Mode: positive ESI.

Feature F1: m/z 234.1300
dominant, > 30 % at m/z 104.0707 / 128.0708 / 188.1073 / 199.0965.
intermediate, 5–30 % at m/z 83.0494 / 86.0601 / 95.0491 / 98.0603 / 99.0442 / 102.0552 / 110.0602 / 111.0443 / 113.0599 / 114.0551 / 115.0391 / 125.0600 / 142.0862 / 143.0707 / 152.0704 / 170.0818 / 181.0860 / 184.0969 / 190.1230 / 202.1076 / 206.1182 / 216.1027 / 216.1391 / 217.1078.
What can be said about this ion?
Unassigned. RT = 124 s

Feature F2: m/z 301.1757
dominant, > 30 % at m/z 165.1026 [C9H13N2O+ (loss of C5H12O4)] / 197.1287 [C10H17N2O2+ (loss of C4H8O3)] / 301.1773 [precursor].
intermediate, 5–30 % at m/z 137.1076 [C8H13N2+ (loss of C6H12O5)] / 179.1184 [C10H15N2O+ (loss of C4H10O4)].
minor, ≤ 5 % at m/z 283.1672.
Identity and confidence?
Tentative composition C14H25N2O5+. This scan alone may not settle the call. Estimated probability 0.86. RT = 125 s

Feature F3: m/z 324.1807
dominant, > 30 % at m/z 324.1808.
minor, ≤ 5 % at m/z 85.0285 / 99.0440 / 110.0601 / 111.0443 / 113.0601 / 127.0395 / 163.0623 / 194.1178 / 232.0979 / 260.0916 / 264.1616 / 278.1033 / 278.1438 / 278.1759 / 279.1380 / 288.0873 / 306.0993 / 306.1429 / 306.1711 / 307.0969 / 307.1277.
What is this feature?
Tentative composition C17H26NO5+. This ion alone may not settle the call. RT = 127 s

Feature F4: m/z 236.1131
dominant, > 30 % at m/z 159.0654 [C7H11O4+ (loss of C2H7NO2)].
intermediate, 5–30 % at m/z 218.1190.
minor, ≤ 5 % at m/z 86.0600 / 99.0441 / 117.0549 [C5H9O3+ (loss of C4H9NO3)] / 172.1123 / 176.1073 / 190.1219 / 192.1022 / 200.1079 / 208.0970 / 218.0819 / 218.1016 / 218.1536.
Which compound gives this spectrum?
Likely triacetin, CC(=O)OCC(COC(C)=O)OC(C)=O (C9H14O6, [M+NH4]+). Estimated probability 0.81. RT = 128 s.
Possible structures for C9H14O6 [M+NH4]+ (probability): triacetin, CC(=O)OCC(COC(C)=O)OC(C)=O, p=0.81; 1,1-diacetyloxypropan-2-yl acetate, CC(=O)OC(C)C(OC(C)=O)OC(C)=O, p=0.04; none of these, p=0.15

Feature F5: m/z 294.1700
dominant, > 30 % at m/z 294.1700 [precursor].
intermediate, 5–30 % at m/z 104.0707 [C4H10NO2+ (loss of C12H14O2)] / 130.0864 [C6H12NO2+ (loss of C10H12O2)] / 142.0865 [C7H12NO2+ (loss of C9H12O2)] / 234.1324.
minor, ≤ 5 % at m/z 83.0494 [C5H7O+] / 86.0602 [C4H8NO+] / 98.0602 [C5H8NO+ (loss of C11H16O3)] / 101.0597 [C5H9O2+ (loss of C11H15NO2)] / 110.0602 [C6H8NO+ (loss of C10H16O3)] / 113.0597 [C6H9O2+ (loss of C10H15NO2)] / 122.0815 [C4H12NO3+ (loss of C12H12O)] / 141.0912 [C8H13O2+ (loss of C8H11NO2)] / 158.0816 [C7H12NO3+ (loss of C9H12O)] / 170.0816 [C8H12NO3+ (loss of C8H12O)] / 173.0807 [C8H13O4+ (loss of C8H11N)] / 190.1078 [C8H16NO4+ (loss of C8H8)] / 202.1071 [C9H16NO4+ (loss of C7H8)] / 206.1176 [C12H16NO2+ (loss of C4H8O2)] / 228.1237 [C11H18NO4+ (loss of C5H6)] / 244.1179 / 248.0906 / 248.1642 [C15H22NO2+ (loss of CH2O2)] / 262.1287 / 276.0894 / 276.1212 / 276.1613 / 277.1184.
What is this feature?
Tentative composition C16H24NO4+. This scan alone may not settle the call. Estimated probability 0.81. RT = 128 s

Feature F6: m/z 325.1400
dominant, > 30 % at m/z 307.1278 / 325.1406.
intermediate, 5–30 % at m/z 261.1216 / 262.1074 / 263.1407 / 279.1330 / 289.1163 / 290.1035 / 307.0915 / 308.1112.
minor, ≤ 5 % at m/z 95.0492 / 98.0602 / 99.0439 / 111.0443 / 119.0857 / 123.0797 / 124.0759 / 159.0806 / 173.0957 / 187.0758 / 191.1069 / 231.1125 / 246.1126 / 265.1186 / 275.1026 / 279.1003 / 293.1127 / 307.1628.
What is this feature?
Ion formula C15H21N2O6+; adduct and structure open. RT = 128 s

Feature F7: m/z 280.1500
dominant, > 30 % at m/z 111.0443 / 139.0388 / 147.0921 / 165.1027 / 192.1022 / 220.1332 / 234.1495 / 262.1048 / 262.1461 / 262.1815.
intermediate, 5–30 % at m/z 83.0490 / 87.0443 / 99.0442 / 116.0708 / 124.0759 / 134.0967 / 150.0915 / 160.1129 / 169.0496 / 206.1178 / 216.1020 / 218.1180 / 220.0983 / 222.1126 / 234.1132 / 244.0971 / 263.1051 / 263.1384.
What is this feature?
By mass alone: 165.1027 C9H13N2O+, 147.0921 C9H11N2+, 134.0967 C9H12N+, 124.0759 C7H10NO+, 116.0708 C5H10NO2+, 99.0442 C5H7O2+, 87.0443 C4H7O2+, 83.0490 C5H7O+. RT = 129 s

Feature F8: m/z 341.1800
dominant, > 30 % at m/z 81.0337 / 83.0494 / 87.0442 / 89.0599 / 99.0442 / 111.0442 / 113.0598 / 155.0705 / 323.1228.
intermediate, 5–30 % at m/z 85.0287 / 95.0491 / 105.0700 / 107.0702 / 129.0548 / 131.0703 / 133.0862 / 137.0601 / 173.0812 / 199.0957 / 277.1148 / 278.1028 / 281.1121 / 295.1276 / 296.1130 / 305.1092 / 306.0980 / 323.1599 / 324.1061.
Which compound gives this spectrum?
By mass alone: 173.0812 C8H13O4+, 155.0705 C8H11O3+, 137.0601 C8H9O2+, 133.0862 C6H13O3+, 131.0703 C6H11O3+, 129.0548 C6H9O3+, 113.0598 C6H9O2+, 111.0442 C6H7O2+, 107.0702 C4H11O3+, 105.0700 C8H9+, 99.0442 C5H7O2+, 95.0491 C6H7O+, 89.0599 C4H9O2+, 87.0442 C4H7O2+, 85.0287 C4H5O2+, 83.0494 C5H7O+, 81.0337 C5H5O+. Commonly read as 89.0599 (polyethylene glycol unit), though other structures fit. RT = 129 s

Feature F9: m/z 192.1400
dominant, > 30 % at m/z 192.1385 [precursor].
intermediate, 5–30 % at m/z 119.0493 [C8H7O+ (loss of C4H11N)].
minor, ≤ 5 % at m/z 86.0603 [C4H8NO+ (loss of C8H10)] / 100.0758 [C5H10NO+ (loss of C7H8)] / 107.0854 / 119.9937 / 133.0648 [C9H9O+ (loss of C3H9N)] / 146.0602 / 146.0968 [C10H12N+ (loss of C2H6O)] / 150.0913 [C9H12NO+ (loss of C3H6)] / 164.1070 [C10H14NO+ (loss of C2H4)] / 174.0912 / 174.1276 [C12H16N+ (loss of H2O)].
Which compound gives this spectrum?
Likely DEET, CCN(CC)C(=O)c1cccc(C)c1 (C12H17NO, [M+H]+). Likely class: Benzene and substituted derivatives. Estimated probability 0.74. RT = 131 s.
Possible structures for C12H17NO [M+H]+ (probability): DEET, CCN(CC)C(=O)c1cccc(C)c1, p=0.74; N,N-diethyl-4-methylbenzamide, CCN(CC)C(=O)c1ccc(C)cc1, p=0.08; none of these, p=0.18

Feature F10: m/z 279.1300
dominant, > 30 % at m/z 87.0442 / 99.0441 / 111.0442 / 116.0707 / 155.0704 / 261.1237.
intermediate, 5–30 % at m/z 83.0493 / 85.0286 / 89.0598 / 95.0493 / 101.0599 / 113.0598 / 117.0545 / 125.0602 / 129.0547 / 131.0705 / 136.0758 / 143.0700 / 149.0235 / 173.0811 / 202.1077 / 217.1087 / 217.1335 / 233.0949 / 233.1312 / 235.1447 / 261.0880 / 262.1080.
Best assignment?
By mass alone: 173.0811 C8H13O4+, 155.0704 C8H11O3+, 143.0700 C7H11O3+, 136.0758 C8H10NO+, 131.0705 C6H11O3+, 129.0547 C6H9O3+, 117.0545 C5H9O3+, 116.0707 C5H10NO2+, 113.0598 C6H9O2+, 111.0442 C6H7O2+, 101.0599 C5H9O2+, 99.0441 C5H7O2+, 95.0493 C6H7O+, 89.0598 C4H9O2+, 87.0442 C4H7O2+, 85.0286 C4H5O2+, 83.0493 C5H7O+. Commonly read as 136.0758 (tyrosine immonium), 89.0598 (polyethylene glycol unit), though other structures fit. RT = 132 s

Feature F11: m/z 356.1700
dominant, > 30 % at m/z 252.1231 [C13H18NO4+ (loss of C4H8O3)] / 356.1709 [precursor].
intermediate, 5–30 % at m/z 83.0493 [C5H7O+] / 85.0287 [C4H5O2+] / 87.0444 [C4H7O2+] / 97.0287 [C5H5O2+] / 99.0442 [C5H7O2+] / 101.0598 [C5H9O2+] / 111.0442 [C6H7O2+] / 125.0600 [C7H9O2+] / 129.0547 [C6H9O3+] / 151.0393 [C8H7O3+] / 169.0499 [C8H9O4+ (loss of C9H17NO3)] / 181.0499 [C9H9O4+ (loss of C8H17NO3)] / 224.0777 [C7H14NO7+ (loss of C10H12)] / 234.1118 [C13H16NO3+ (loss of C4H10O4)] / 293.1111 / 320.1145 / 321.1017 / 338.0861 / 338.1255 / 339.1131.
minor, ≤ 5 % at m/z 157.1010 [C12H13+ (loss of C5H13NO7)] / 175.0752 [C11H11O2+ (loss of C6H15NO5)] / 274.1094 / 292.1177 [C15H18NO5+ (loss of C2H8O2)] / 320.0774 / 338.1635.
Which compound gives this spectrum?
C17H26NO7+; most likely C17H25NO7 as [M+H]+. No structure assigned. Estimated probability 0.74. RT = 133 s

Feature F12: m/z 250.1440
dominant, > 30 % at m/z 250.1442 [precursor].
intermediate, 5–30 % at m/z 232.0971 / 232.1336 [C14H18NO2+ (loss of H2O)].
minor, ≤ 5 % at m/z 86.0602 [C4H8NO+ (loss of C10H12O2)] / 104.0707 [C4H10NO2+ (loss of C10H10O)] / 111.0439 [C6H7O2+ (loss of C8H13NO)] / 126.0548 [C6H8NO2+ (loss of C8H12O)] / 127.0389 [C6H7O3+ (loss of C8H13N)] / 135.0918 / 137.0601 [C8H9O2+ (loss of C6H11NO)] / 139.0976 / 155.0706 [C8H11O3+ (loss of C6H9N)] / 160.1128 [C11H14N+ (loss of C3H6O3)] / 168.0651 [C8H10NO3+ (loss of C6H10)] / 176.1069 [C11H14NO+ (loss of C3H6O2)] / 186.0916 [C12H12NO+ (loss of C2H8O2)] / 188.1443 [C13H18N+ (loss of CH2O3)] / 190.0857 [C11H12NO2+ (loss of C3H8O)] / 190.1229 [C12H16NO+ (loss of C2H4O2)] / 197.0813 / 204.1015 [C12H14NO2+ (loss of C2H6O)] / 204.1386 [C13H18NO+ (loss of CH2O2)] / 205.0981 / 206.1180 [C12H16NO2+ (loss of C2H4O)] / 214.1236 [C14H16NO+ (loss of 2 H2O)] / 218.1023 / 232.1534 / 232.1717.
Which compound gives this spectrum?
Ion formula C14H20NO3+; adduct and structure open. Estimated probability 1.00. RT = 133 s

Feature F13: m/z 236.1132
dominant, > 30 % at m/z 159.0654 [C7H11O4+ (loss of C2H7NO2)].
intermediate, 5–30 % at m/z 200.1074 / 218.1183.
minor, ≤ 5 % at m/z 99.0442 / 117.0547 / 126.0554 / 172.1121 / 174.1283 / 176.1076 / 190.0868 / 190.1223 / 192.1015 / 208.0973 / 218.0851 / 218.1520.
Annotation?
Likely triacetin, CC(=O)OCC(COC(C)=O)OC(C)=O (C9H14O6, [M+NH4]+). Estimated probability 0.81. RT = 134 s.
Possible structures for C9H14O6 [M+NH4]+ (probability): triacetin, CC(=O)OCC(COC(C)=O)OC(C)=O, p=0.81; 1,1-diacetyloxypropan-2-yl acetate, CC(=O)OC(C)C(OC(C)=O)OC(C)=O, p=0.04; none of these, p=0.15

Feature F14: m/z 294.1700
dominant, > 30 % at m/z 294.1702 [precursor].
minor, ≤ 5 % at m/z 101.0599 [C5H9O2+ (loss of C11H15NO2)] / 104.0706 [C4H10NO2+ (loss of C12H14O2)] / 110.0601 [C6H8NO+ (loss of C10H16O3)] / 206.1183 [C12H16NO2+ (loss of C4H8O2)] / 208.1333 [C12H18NO2+ (loss of C4H6O2)] / 230.1194 / 232.0979 [C13H14NO3+ (loss of C3H10O)] / 232.1334 [C14H18NO2+ (loss of C2H6O2)] / 234.1121 [C13H16NO3+ (loss of C3H8O)] / 234.1496 [C14H20NO2+ (loss of C2H4O2)] / 248.1274 [C14H18NO3+ (loss of C2H6O)] / 248.1649 [C15H22NO2+ (loss of CH2O2)] / 249.1242 / 258.1123 / 262.1283 / 276.0880 / 276.1206 / 276.1606 [C16H22NO3+ (loss of H2O)] / 277.1188.
Which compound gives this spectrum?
Ion formula C16H24NO4+; adduct and structure open. This scan alone may not settle the call. Estimated probability 0.95. RT = 134 s

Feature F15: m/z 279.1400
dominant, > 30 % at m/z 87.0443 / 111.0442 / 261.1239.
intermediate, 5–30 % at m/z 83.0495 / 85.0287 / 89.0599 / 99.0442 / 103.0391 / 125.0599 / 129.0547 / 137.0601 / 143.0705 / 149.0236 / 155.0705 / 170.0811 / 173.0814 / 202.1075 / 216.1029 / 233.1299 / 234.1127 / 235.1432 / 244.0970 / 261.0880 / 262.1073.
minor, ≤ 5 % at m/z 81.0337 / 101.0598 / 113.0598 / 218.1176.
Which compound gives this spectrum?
By mass alone: 137.0601 C8H9O2+, 125.0599 C7H9O2+, 111.0442 C6H7O2+, 99.0442 C5H7O2+, 89.0599 C4H9O2+, 87.0443 C4H7O2+, 85.0287 C4H5O2+, 83.0495 C5H7O+. RT = 137 s

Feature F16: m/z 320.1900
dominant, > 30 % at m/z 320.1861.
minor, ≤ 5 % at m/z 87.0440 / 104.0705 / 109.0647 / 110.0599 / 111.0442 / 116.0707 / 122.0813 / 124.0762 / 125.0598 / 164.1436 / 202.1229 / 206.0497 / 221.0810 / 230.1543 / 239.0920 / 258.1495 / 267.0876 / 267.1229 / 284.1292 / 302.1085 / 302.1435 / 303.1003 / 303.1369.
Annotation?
By mass alone: 164.1436 C11H18N+, 122.0813 C4H12NO3+, 116.0707 C5H10NO2+, 111.0442 C6H7O2+, 110.0599 C6H8NO+, 109.0647 C7H9O+, 104.0705 C4H10NO2+, 87.0440 C4H7O2+. RT = 140 s

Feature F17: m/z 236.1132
dominant, > 30 % at m/z 159.0654 [C7H11O4+ (loss of C2H7NO2)] / 218.1178.
intermediate, 5–30 % at m/z 127.0393 [C6H7O3+ (loss of C3H11NO3)] / 172.1121 / 190.1224 / 200.1070.
minor, ≤ 5 % at m/z 99.0447 / 104.0714 / 117.0545 [C5H9O3+ (loss of C4H9NO3)] / 121.0768 / 126.0556 / 174.1277 / 176.1066 / 190.0856 / 192.1013 / 218.0805 / 218.1504.
What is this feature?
Likely triacetin, CC(=O)OCC(COC(C)=O)OC(C)=O (C9H14O6, [M+NH4]+). Estimated probability 0.80. RT = 140 s.
Possible structures for C9H14O6 [M+NH4]+ (probability): triacetin, CC(=O)OCC(COC(C)=O)OC(C)=O, p=0.80; 1,1-diacetyloxypropan-2-yl acetate, CC(=O)OC(C)C(OC(C)=O)OC(C)=O, p=0.04; none of these, p=0.16

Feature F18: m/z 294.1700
dominant, > 30 % at m/z 294.1701 [precursor].
minor, ≤ 5 % at m/z 85.0286 [C4H5O2+] / 104.0711 [C4H10NO2+ (loss of C12H14O2)] / 111.0443 [C6H7O2+ (loss of C10H17NO2)] / 113.0598 [C6H9O2+ (loss of C10H15NO2)] / 122.0810 [C4H12NO3+ (loss of C12H12O)] / 136.0761 [C8H10NO+ (loss of C8H14O3)] / 139.0394 [C7H7O3+ (loss of C9H17NO)] / 141.0912 [C8H13O2+ (loss of C8H11NO2)] / 190.0869 [C11H12NO2+ (loss of C5H12O2)] / 201.0661 / 202.1235 [C13H16NO+ (loss of C3H8O3)] / 208.0975 [C11H14NO3+ (loss of C5H10O)] / 208.1331 [C12H18NO2+ (loss of C4H6O2)] / 216.1391 [C14H18NO+ (loss of C2H6O3)] / 232.0971 [C13H14NO3+ (loss of C3H10O)] / 232.1351 / 234.1499 [C14H20NO2+ (loss of C2H4O2)] / 244.1184 / 248.0924 / 248.1665 / 249.1246 / 258.1124 / 259.0827 / 276.0875 / 276.1250 / 276.1605 [C16H22NO3+ (loss of H2O)] / 277.1191.
Which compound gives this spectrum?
Tentative composition C16H24NO4+. Estimated probability 0.80. RT = 140 s

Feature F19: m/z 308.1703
dominant, > 30 % at m/z 104.0707 [C4H10NO2+] / 126.0916 [C7H12NO+ (loss of C6H14O6)] / 144.1020 [C7H14NO2+ (loss of C6H12O5)] / 156.1022 [C8H14NO2+ (loss of C5H12O5)] / 216.1233 [C10H18NO4+ (loss of C3H8O3)] / 248.1494 [C11H22NO5+ (loss of C2H4O2)].
intermediate, 5–30 % at m/z 81.0702 [C6H9+] / 83.0858 [C6H11+] / 98.0966 [C6H12N+] / 128.0707 [C6H10NO2+ (loss of C7H16O5)] / 138.0914 [C8H12NO+ (loss of C5H14O6)] / 144.0657 [C6H10NO3+ (loss of C7H16O4)] / 154.0865 [C8H12NO2+ (loss of C5H14O5)] / 170.1182 [C9H16NO2+ (loss of C4H10O5)] / 186.1129 [C9H16NO3+ (loss of C4H10O4)] / 188.1283 [C9H18NO3+ (loss of C4H8O4)] / 198.1126 [C10H16NO3+ (loss of C3H10O4)] / 204.0868 [C8H14NO5+ (loss of C5H12O2)] / 204.1232 [C9H18NO4+ (loss of C4H8O3)] / 212.1283 [C11H18NO3+ (loss of C2H8O4)] / 242.1391 [C12H20NO4+ (loss of CH6O3)] / 290.1046 / 291.1346.
minor, ≤ 5 % at m/z 111.0442 / 132.0810 / 137.0597 / 182.1181 / 230.1392 [C11H20NO4+ (loss of C2H6O3)].
Best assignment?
Tentative composition C13H26NO7+. This scan alone may not settle the call. Estimated probability 0.72. RT = 145 s

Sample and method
Source given for the study: environmental samples
Instrument: Q Exactive
Run details: material: reef seawater dissolved organic matter (PPL extract); setting: coral reef, Moorea; extract: solid-phase extraction (PPL)
Dataset: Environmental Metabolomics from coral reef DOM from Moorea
